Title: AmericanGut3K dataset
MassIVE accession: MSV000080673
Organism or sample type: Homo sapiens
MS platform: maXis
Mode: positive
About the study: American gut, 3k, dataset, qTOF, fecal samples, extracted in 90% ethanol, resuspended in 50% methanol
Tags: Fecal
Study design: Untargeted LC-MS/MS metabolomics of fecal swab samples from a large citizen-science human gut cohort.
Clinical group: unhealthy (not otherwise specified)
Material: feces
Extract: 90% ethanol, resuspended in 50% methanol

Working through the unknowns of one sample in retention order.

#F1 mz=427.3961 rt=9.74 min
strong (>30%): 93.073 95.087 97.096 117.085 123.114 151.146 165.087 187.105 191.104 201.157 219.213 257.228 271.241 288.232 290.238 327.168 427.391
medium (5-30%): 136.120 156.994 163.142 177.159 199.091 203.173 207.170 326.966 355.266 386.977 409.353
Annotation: Ion formula probably C30H51O+. A better scan would help confirm this. Some main peaks are unassigned, so the spectrum may be mixed.

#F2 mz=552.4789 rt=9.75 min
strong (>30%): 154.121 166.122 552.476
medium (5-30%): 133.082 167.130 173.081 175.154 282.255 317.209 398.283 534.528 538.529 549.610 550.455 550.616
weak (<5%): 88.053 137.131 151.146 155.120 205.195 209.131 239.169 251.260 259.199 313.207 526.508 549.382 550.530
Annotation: Ion formula probably C30H66NO7+. This spectrum alone may not be enough to confirm it. Confidence 0.62.
Peaks:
137.131: C10H17+
151.146: C11H19+
154.121: C9H16NO+
166.122: C10H16NO+
205.195: C15H25+
552.476: C30H66NO7+ precursor

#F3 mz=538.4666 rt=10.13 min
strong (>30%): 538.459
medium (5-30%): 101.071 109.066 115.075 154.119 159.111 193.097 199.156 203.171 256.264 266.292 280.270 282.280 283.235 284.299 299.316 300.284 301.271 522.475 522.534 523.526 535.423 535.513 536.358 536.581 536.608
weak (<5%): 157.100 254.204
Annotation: By mass alone: 115.075 C6H11O2+, 101.071 C4H9N2O+.

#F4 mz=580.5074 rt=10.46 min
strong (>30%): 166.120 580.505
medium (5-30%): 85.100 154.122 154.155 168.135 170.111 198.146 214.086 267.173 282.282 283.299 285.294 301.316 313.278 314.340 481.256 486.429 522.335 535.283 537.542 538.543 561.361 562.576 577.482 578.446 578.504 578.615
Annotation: By mass alone: 154.122 C9H16NO+, 85.100 C6H13+.
